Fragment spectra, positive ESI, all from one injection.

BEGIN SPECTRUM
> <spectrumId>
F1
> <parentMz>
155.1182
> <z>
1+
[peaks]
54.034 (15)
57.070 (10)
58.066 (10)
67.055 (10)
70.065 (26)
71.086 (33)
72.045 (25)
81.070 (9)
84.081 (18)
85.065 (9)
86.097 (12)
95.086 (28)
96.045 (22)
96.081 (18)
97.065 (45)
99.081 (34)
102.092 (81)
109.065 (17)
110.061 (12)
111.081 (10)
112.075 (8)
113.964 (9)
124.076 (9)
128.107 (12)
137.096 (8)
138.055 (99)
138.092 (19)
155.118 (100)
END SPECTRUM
Ion formula C8H15N2O+; adduct and structure open. (p = 0.93). It comes off at 1.8 min.
Peak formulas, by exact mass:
  155.118 C8H15N2O+ (precursor)
  138.092 C8H12NO+ loss of NH3
  128.107 C7H14NO+ loss of HCN
  124.076 C7H10NO+ loss of CH5N
  112.075 C6H10NO+ loss of C2H5N
  111.081 C7H11O+ loss of CH4N2
  110.061 C6H8NO+ loss of C2H7N
  109.065 C7H9O+ loss of CH6N2
  102.092 C5H12NO+ loss of C3H3N
  99.081 C6H11O+ loss of C2H4N2
  97.065 C6H9O+ loss of C2H6N2
  96.081 C6H10N+ loss of C2H5NO
  96.045 C5H6NO+ loss of C3H9N
  95.086 C7H11+ loss of CH4N2O
  86.097 C5H12N+ loss of C3H3NO
  85.065 C5H9O+ loss of C3H6N2
  84.081 C5H10N+ loss of C3H5NO
  81.070 C6H9+ loss of C2H6N2O
  72.045 C3H6NO+ loss of C5H9N
  71.086 C5H11+ loss of C3H4N2O
  70.065 C4H8N+ loss of C4H7NO
  67.055 C5H7+ loss of C3H8N2O
  58.066 C3H8N+ loss of C5H7NO
  57.070 C4H9+ loss of C4H6N2O
  54.034 C3H4N+ loss of C5H11NO

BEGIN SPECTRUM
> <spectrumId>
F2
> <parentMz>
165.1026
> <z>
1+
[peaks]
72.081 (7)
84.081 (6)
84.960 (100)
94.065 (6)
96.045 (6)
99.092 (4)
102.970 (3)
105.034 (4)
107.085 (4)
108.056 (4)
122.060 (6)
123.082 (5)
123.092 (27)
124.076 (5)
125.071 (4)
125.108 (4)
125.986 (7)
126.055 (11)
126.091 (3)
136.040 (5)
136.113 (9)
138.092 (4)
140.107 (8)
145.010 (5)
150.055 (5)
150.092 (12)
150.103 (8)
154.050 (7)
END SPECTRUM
Ion formula C9H13N2O+; adduct and structure open. A better scan would help confirm this. Some main peaks are unassigned, so the spectrum may be mixed. It comes off at 1.8 min.

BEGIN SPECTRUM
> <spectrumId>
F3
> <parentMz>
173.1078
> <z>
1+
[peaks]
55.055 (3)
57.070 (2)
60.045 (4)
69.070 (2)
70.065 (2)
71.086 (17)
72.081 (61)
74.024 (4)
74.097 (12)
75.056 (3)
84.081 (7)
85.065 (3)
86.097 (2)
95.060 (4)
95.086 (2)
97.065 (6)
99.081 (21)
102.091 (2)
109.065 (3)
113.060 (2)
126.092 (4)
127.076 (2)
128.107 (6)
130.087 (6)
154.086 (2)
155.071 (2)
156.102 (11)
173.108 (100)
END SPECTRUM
Tentative composition C11H13N2+. It comes off at 1.9 min.

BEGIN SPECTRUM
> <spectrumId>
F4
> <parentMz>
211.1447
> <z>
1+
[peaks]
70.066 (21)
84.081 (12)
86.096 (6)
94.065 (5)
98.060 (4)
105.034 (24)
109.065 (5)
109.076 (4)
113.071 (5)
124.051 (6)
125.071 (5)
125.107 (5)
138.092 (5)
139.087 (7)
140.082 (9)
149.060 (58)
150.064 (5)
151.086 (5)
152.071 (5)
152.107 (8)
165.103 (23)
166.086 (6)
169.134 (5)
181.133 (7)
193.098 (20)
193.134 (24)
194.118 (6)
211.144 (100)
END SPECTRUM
Ion formula C11H19N2O2+; adduct and structure open. (p = 0.99). It comes off at 1.9 min.
Peak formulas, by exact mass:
  211.144 C11H19N2O2+ (precursor)
  194.118 C11H16NO2+ loss of NH3
  193.134 C11H17N2O+ loss of H2O
  181.133 C10H17N2O+ loss of CH2O
  169.134 C9H17N2O+ loss of C2H2O
  166.086 C9H12NO2+ loss of C2H7N
  165.103 C9H13N2O+ loss of C2H6O
  152.107 C9H14NO+ loss of C2H5NO
  152.071 C8H10NO2+ loss of C3H9N
  151.086 C8H11N2O+ loss of C3H8O
  139.087 C7H11N2O+ loss of C4H8O
  138.092 C8H12NO+ loss of C3H7NO
  125.107 C7H13N2+ loss of C4H6O2
  125.071 C6H9N2O+ loss of C5H10O
  113.071 C5H9N2O+ loss of C6H10O
  109.076 C6H9N2+ loss of C5H10O2
  109.065 C7H9O+ loss of C4H10N2O
  105.034 C7H5O+ loss of C4H14N2O
  98.060 C5H8NO+ loss of C6H11NO
  94.065 C6H8N+ loss of C5H11NO2
  86.096 C5H12N+ loss of C6H7NO2
  84.081 C5H10N+ loss of C6H9NO2
  70.066 C4H8N+ loss of C7H11NO2

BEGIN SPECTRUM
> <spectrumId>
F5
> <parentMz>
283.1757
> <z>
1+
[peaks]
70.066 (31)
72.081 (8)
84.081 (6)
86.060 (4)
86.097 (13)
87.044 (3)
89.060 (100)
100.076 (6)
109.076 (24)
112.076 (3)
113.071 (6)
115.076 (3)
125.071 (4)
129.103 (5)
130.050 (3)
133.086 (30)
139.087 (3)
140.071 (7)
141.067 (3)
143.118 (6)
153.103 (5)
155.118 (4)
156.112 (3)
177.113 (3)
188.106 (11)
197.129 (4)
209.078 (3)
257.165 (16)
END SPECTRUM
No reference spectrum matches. No confident formula. By mass alone: 153.103 C8H13N2O+, 143.118 C7H15N2O+, 140.071 C7H10NO2+, 133.086 C6H13O3+, 113.071 C5H9N2O+, 109.076 C6H9N2+, 100.076 C5H10NO+, 89.060 C4H9O2+, 86.097 C5H12N+, 84.081 C5H10N+, 72.081 C4H10N+, 70.066 C4H8N+. Possible markers: 133.086 (polyethylene glycol unit), 89.060 (polyethylene glycol unit), 70.066 (proline immonium). It comes off at 1.9 min.

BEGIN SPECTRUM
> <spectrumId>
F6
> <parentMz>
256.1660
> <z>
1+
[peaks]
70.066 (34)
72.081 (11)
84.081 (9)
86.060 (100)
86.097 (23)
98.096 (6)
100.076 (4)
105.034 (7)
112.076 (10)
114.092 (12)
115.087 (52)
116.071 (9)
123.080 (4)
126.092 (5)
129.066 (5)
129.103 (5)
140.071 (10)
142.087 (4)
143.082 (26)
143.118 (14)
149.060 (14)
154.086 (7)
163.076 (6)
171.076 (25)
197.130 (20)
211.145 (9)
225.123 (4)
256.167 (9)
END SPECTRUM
Tentative composition C12H22N3O3+. (p = 0.82). It comes off at 1.9 min.
Peak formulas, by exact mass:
  256.167 C12H22N3O3+ (precursor)
  211.145 C11H19N2O2+ loss of CH3NO
  197.130 C10H17N2O2+ loss of C2H5NO
  171.076 C7H11N2O3+ loss of C5H11N
  163.076 C10H11O2+ loss of C2H11N3O
  154.086 C8H12NO2+ loss of C4H10N2O
  149.060 C9H9O2+ loss of C3H13N3O
  143.118 C7H15N2O+ loss of C5H7NO2
  143.082 C6H11N2O2+ loss of C6H11NO
  142.087 C7H12NO2+ loss of C5H10N2O
  140.071 C7H10NO2+ loss of C5H12N2O
  129.103 C6H13N2O+ loss of C6H9NO2
  129.066 C5H9N2O2+ loss of C7H13NO
  126.092 C7H12NO+ loss of C5H10N2O2
  116.071 C5H10NO2+ loss of C7H12N2O
  115.087 C5H11N2O+ loss of C7H11NO2
  114.092 C6H12NO+ loss of C6H10N2O2
  112.076 C6H10NO+ loss of C6H12N2O2
  105.034 C7H5O+ loss of C5H17N3O2
  100.076 C5H10NO+ loss of C7H12N2O2
  98.096 C6H12N+ loss of C6H10N2O3
  86.097 C5H12N+ loss of C7H10N2O3
  86.060 C4H8NO+ loss of C8H14N2O2
  84.081 C5H10N+ loss of C7H12N2O3
  72.081 C4H10N+ loss of C8H12N2O3
  70.066 C4H8N+ loss of C8H14N2O3

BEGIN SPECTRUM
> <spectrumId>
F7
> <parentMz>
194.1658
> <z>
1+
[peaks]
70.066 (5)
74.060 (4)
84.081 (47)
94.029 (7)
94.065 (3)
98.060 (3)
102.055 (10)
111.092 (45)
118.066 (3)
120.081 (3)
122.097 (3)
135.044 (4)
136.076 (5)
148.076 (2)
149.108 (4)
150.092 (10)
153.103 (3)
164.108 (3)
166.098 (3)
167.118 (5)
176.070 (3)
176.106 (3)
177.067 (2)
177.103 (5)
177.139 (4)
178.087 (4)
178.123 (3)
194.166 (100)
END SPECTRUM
Tentative composition C11H20N3+. (p = 0.75). It comes off at 1.9 min.
Peak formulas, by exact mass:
  194.166 C11H20N3+ (precursor)
  177.139 C11H17N2+ loss of NH3
  149.108 C9H13N2+ loss of C2H7N
  122.097 C8H12N+ loss of C3H8N2
  120.081 C8H10N+ loss of C3H10N2
  111.092 C6H11N2+ loss of C5H9N
  94.065 C6H8N+ loss of C5H12N2
  84.081 C5H10N+ loss of C6H10N2
  70.066 C4H8N+ loss of C7H12N2

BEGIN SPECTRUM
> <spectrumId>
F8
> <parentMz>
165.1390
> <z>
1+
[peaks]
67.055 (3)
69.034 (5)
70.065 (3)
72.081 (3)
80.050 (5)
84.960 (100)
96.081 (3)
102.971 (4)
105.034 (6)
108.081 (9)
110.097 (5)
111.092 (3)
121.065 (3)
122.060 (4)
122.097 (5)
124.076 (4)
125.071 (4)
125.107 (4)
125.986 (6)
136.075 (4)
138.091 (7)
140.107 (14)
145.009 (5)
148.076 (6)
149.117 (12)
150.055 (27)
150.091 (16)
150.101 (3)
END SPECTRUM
Ion formula C10H17N2+; adduct and structure open. A better scan would help confirm this. Some main peaks are unassigned, so the spectrum may be mixed. It comes off at 1.9 min.

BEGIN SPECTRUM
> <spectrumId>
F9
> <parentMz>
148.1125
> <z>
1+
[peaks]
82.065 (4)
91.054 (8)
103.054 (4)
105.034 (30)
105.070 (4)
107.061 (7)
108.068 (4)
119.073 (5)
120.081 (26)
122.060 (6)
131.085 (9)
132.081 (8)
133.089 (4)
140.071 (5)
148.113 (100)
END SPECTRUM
Ion formula C10H14N+; adduct and structure open. (p = 0.93). It comes off at 1.9 min.
Peak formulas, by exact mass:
  148.113 C10H14N+ (precursor)
  133.089 C9H11N+•
  132.081 C9H10N+ loss of CH4
  131.085 C10H11+ loss of NH3
  120.081 C8H10N+ loss of C2H4
  119.073 C8H9N+•
  105.070 C8H9+ loss of C2H5N
  103.054 C8H7+ loss of C2H7N
  91.054 C7H7+ loss of C3H7N
  82.065 C5H8N+ loss of C5H6

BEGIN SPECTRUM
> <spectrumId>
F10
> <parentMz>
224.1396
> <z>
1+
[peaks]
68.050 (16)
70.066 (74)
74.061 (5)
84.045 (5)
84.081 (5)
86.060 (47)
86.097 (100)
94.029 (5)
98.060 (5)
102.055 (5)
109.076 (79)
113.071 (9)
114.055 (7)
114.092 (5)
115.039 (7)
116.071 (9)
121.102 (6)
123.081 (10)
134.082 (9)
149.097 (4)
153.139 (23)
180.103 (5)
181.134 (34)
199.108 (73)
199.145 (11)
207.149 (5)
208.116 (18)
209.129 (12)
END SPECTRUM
Tentative composition C11H18N3O2+. (p = 0.72). It comes off at 2.0 min.
Peak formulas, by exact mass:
  181.134 C10H17N2O+ loss of HNCO
  180.103 C10H14NO2+ loss of CH4N2
  153.139 C9H17N2+ loss of C2HNO2
  149.097 C10H13O+ loss of CH5N3O
  123.081 C8H11O+ loss of C3H7N3O
  121.102 C9H13+ loss of C2H5N3O2
  116.071 C5H10NO2+ loss of C6H8N2
  114.092 C6H12NO+ loss of C5H6N2O
  114.055 C5H8NO2+ loss of C6H10N2
  113.071 C5H9N2O+ loss of C6H9NO
  109.076 C6H9N2+ loss of C5H9NO2
  102.055 C4H8NO2+ loss of C7H10N2
  98.060 C5H8NO+ loss of C6H10N2O
  94.029 C5H4NO+ loss of C6H14N2O
  86.097 C5H12N+ loss of C6H6N2O2
  86.060 C4H8NO+ loss of C7H10N2O
  84.081 C5H10N+ loss of C6H8N2O2
  84.045 C4H6NO+ loss of C7H12N2O
  74.061 C3H8NO+ loss of C8H10N2O
  70.066 C4H8N+ loss of C7H10N2O2
  68.050 C4H6N+ loss of C7H12N2O2

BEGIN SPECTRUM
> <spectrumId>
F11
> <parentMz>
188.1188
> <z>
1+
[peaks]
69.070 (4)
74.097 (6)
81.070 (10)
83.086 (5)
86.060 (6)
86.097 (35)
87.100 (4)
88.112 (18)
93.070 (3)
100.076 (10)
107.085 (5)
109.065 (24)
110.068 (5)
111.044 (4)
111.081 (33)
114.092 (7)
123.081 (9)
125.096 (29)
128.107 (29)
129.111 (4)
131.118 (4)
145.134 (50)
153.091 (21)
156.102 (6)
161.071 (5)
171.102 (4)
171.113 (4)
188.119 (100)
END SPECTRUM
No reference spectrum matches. No confident formula. By mass alone: 125.096 C8H13O+, 123.081 C8H11O+, 111.081 C7H11O+, 109.065 C7H9O+, 107.085 C8H11+, 93.070 C7H9+, 88.112 C5H14N+, 86.097 C5H12N+, 83.086 C6H11+, 81.070 C6H9+, 74.097 C4H12N+, 69.070 C5H9+. Possible markers: 86.097 (leucine or isoleucine immonium). It comes off at 2.0 min.

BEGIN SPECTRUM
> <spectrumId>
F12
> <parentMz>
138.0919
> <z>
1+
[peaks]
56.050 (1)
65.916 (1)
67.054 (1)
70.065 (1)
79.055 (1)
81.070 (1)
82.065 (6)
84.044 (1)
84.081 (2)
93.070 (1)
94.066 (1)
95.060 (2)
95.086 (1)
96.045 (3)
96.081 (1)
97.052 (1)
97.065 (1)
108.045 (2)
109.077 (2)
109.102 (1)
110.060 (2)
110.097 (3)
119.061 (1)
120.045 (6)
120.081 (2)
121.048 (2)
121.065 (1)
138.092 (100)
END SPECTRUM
Ion formula C8H12NO+; adduct and structure open. (p = 0.97). It comes off at 2.0 min.
Peak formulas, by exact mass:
  138.092 C8H12NO+ (precursor)
  121.065 C8H9O+ loss of NH3
  120.081 C8H10N+ loss of H2O
  110.097 C7H12N+ loss of CO
  110.060 C6H8NO+ loss of C2H4
  108.045 C6H6NO+ loss of C2H6
  97.065 C6H9O+ loss of C2H3N
  96.081 C6H10N+ loss of C2H2O
  96.045 C5H6NO+ loss of C3H6
  95.086 C7H11+ loss of HNCO
  94.066 C6H8N+ loss of C2H4O
  93.070 C7H9+ loss of CH3NO
  84.081 C5H10N+ loss of C3H2O
  84.044 C4H6NO+ loss of C4H6
  82.065 C5H8N+ loss of C3H4O
  81.070 C6H9+ loss of C2H3NO
  79.055 C6H7+ loss of C2H5NO
  70.065 C4H8N+ loss of C4H4O
  67.054 C5H7+ loss of C3H5NO
  56.050 C3H6N+ loss of C5H6O

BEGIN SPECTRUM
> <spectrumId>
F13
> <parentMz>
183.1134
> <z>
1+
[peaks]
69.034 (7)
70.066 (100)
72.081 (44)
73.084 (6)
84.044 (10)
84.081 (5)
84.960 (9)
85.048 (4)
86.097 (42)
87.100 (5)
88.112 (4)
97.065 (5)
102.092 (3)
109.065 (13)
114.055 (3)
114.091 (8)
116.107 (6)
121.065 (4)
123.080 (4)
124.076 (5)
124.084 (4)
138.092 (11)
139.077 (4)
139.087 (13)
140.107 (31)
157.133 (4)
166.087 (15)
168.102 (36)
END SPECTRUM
Ion C9H15N2O2+, likely [M+H]+ of C9H14N2O2; structure open. (p = 0.72). It comes off at 2.0 min.
Peak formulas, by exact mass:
  166.087 C9H12NO2+ loss of NH3
  140.107 C8H14NO+ loss of HNCO
  139.087 C7H11N2O+ loss of C2H4O
  139.077 C8H11O2+ loss of CH4N2
  138.092 C8H12NO+ loss of CH3NO
  124.076 C7H10NO+ loss of C2H5NO
  116.107 C6H14NO+ loss of C3HNO
  114.091 C6H12NO+ loss of C3H3NO
  109.065 C7H9O+ loss of C2H6N2O
  97.065 C6H9O+ loss of C3H6N2O
  86.097 C5H12N+ loss of C4H3NO2
  84.081 C5H10N+ loss of C4H5NO2
  84.044 C4H6NO+ loss of C5H9NO
  72.081 C4H10N+ loss of C5H5NO2
  70.066 C4H8N+ loss of C5H7NO2
  69.034 C4H5O+ loss of C5H10N2O

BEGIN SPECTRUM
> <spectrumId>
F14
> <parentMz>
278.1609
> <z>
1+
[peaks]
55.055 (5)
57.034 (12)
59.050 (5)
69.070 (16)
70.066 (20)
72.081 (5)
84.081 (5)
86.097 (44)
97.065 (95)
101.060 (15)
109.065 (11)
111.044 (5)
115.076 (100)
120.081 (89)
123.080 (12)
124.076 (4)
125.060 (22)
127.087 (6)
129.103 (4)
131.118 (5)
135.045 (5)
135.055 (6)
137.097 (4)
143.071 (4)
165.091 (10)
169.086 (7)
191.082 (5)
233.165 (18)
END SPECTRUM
Ion formula C12H24NO6+; adduct and structure open. A better scan would help confirm this. (p = 0.93). It comes off at 2.0 min.
Peak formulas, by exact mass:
  169.086 C9H13O3+ loss of C3H11NO3
  165.091 C10H13O2+ loss of C2H11NO4
  143.071 C7H11O3+ loss of C5H13NO3
  135.045 C8H7O2+ loss of C4H17NO4
  125.060 C7H9O2+ loss of C5H15NO4
  123.080 C8H11O+ loss of C4H13NO5
  115.076 C6H11O2+ loss of C6H13NO4
  111.044 C6H7O2+ loss of C6H17NO4
  109.065 C7H9O+ loss of C5H15NO5
  101.060 C5H9O2+ loss of C7H15NO4
  97.065 C6H9O+ loss of C6H15NO5
  69.070 C5H9+
  59.050 C3H7O+
  57.034 C3H5O+
  55.055 C4H7+

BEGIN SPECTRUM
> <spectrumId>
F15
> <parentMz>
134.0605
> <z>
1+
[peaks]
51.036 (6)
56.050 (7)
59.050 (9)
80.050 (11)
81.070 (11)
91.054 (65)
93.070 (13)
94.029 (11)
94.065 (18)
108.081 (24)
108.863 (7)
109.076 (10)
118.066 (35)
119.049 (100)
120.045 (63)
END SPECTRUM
Ion formula C8H8NO+; adduct and structure open. It comes off at 2.0 min.

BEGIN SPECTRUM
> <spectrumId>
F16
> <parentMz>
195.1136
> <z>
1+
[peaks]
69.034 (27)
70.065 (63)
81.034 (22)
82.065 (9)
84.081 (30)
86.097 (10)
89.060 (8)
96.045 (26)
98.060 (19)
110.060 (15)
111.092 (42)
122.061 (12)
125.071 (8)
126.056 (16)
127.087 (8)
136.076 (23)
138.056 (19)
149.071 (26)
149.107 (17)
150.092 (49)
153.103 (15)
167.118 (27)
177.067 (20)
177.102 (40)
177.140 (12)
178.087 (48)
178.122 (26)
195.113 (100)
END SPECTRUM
Ion C10H15N2O2+, likely [M+H]+ of C10H14N2O2; structure open. (p = 0.88). It comes off at 2.0 min.
Peak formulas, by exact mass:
  195.113 C10H15N2O2+ (precursor)
  178.087 C10H12NO2+ loss of NH3
  177.102 C10H13N2O+ loss of H2O
  167.118 C9H15N2O+ loss of CO
  153.103 C8H13N2O+ loss of C2H2O
  150.092 C9H12NO+ loss of CH3NO
  149.107 C9H13N2+ loss of CH2O2
  149.071 C8H9N2O+ loss of C2H6O
  138.056 C7H8NO2+ loss of C3H7N
  136.076 C8H10NO+ loss of C2H5NO
  127.087 C6H11N2O+ loss of C4H4O
  126.056 C6H8NO2+ loss of C4H7N
  125.071 C6H9N2O+ loss of C4H6O
  122.061 C7H8NO+ loss of C3H7NO
  111.092 C6H11N2+ loss of C4H4O2
  110.060 C6H8NO+ loss of C4H7NO
  98.060 C5H8NO+ loss of C5H7NO
  96.045 C5H6NO+ loss of C5H9NO
  86.097 C5H12N+ loss of C5H3NO2
  84.081 C5H10N+ loss of C5H5NO2
  82.065 C5H8N+ loss of C5H7NO2
  81.034 C5H5O+ loss of C5H10N2O
  70.065 C4H8N+ loss of C6H7NO2
  69.034 C4H5O+ loss of C6H10N2O
Candidates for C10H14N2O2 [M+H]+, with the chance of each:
  O=C1C2CCCN2C(=O)C2CCCN12: 0.09
  Laccarin, CC(O)=C1C(O)=NC2C1=NCCC2C: 0.08
  something else: 0.83

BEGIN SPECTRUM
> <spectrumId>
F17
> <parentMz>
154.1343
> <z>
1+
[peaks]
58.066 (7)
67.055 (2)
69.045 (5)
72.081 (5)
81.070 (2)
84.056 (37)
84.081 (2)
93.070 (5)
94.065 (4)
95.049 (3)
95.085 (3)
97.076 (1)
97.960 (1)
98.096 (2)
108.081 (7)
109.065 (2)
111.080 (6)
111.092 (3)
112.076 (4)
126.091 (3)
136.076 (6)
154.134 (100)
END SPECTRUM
Ion C8H16N3+, likely [M+H]+ of C8H15N3; structure open. (p = 0.77). It comes off at 2.0 min.
Peak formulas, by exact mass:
  154.134 C8H16N3+ (precursor)
  111.092 C6H11N2+ loss of C2H5N
  108.081 C7H10N+ loss of CH6N2
  98.096 C6H12N+ loss of C2H4N2
  95.085 C7H11+ loss of CH5N3
  94.065 C6H8N+ loss of C2H8N2
  93.070 C7H9+ loss of CH7N3
  84.081 C5H10N+ loss of C3H6N2
  84.056 C3H6N3+ loss of C5H10
  81.070 C6H9+ loss of C2H7N3
  72.081 C4H10N+ loss of C4H6N2
  69.045 C3H5N2+ loss of C5H11N
  67.055 C5H7+ loss of C3H9N3
  58.066 C3H8N+ loss of C5H8N2

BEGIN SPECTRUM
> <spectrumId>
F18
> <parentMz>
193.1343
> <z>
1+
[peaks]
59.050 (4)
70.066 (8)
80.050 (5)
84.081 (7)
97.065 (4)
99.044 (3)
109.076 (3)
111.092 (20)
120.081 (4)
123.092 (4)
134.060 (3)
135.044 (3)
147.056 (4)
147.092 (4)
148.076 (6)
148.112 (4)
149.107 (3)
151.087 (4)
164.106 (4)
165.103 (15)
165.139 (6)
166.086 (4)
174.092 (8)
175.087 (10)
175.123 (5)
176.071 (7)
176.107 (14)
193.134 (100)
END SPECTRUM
Ion C11H17N2O+, likely [M+H]+ of C11H16N2O; structure open. (p = 0.79). It comes off at 2.0 min.
Peak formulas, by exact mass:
  193.134 C11H17N2O+ (precursor)
  176.107 C11H14NO+ loss of NH3
  175.123 C11H15N2+ loss of H2O
  165.139 C10H17N2+ loss of CO
  165.103 C9H13N2O+ loss of C2H4
  164.106 C10H14NO+ loss of CH3N
  151.087 C8H11N2O+ loss of C3H6
  149.107 C9H13N2+ loss of C2H4O
  148.112 C10H14N+ loss of CH3NO
  148.076 C9H10NO+ loss of C2H7N
  147.092 C9H11N2+ loss of C2H6O
  134.060 C8H8NO+ loss of C3H9N
  123.092 C7H11N2+ loss of C4H6O
  120.081 C8H10N+ loss of C3H7NO
  111.092 C6H11N2+ loss of C5H6O
  109.076 C6H9N2+ loss of C5H8O
  97.065 C6H9O+ loss of C5H8N2
  84.081 C5H10N+ loss of C6H7NO
  80.050 C5H6N+ loss of C6H11NO
  70.066 C4H8N+ loss of C7H9NO
  59.050 C3H7O+ loss of C8H10N2

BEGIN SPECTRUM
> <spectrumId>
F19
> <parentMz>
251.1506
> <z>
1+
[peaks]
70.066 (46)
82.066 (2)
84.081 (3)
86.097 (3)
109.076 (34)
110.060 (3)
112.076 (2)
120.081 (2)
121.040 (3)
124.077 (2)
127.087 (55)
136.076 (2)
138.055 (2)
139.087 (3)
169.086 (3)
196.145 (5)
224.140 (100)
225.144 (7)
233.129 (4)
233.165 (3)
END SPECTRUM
Ion C12H19N4O2+, likely [M+H]+ of C12H18N4O2; structure open. (p = 0.76). It comes off at 2.1 min.
Peak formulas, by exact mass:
  224.140 C11H18N3O2+ loss of HCN
  196.145 C10H18N3O+ loss of C2HNO
  127.087 C6H11N2O+ loss of C6H8N2O
  109.076 C6H9N2+ loss of C6H10N2O2
  70.066 C4H8N+ loss of C8H11N3O2

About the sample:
Source: Homo sapiens
Mass spectrometer: Q Exactive
Sample: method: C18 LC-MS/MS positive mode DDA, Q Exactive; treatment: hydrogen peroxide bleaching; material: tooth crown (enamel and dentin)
Dataset: phase 3 300 human teeth samples
Accession: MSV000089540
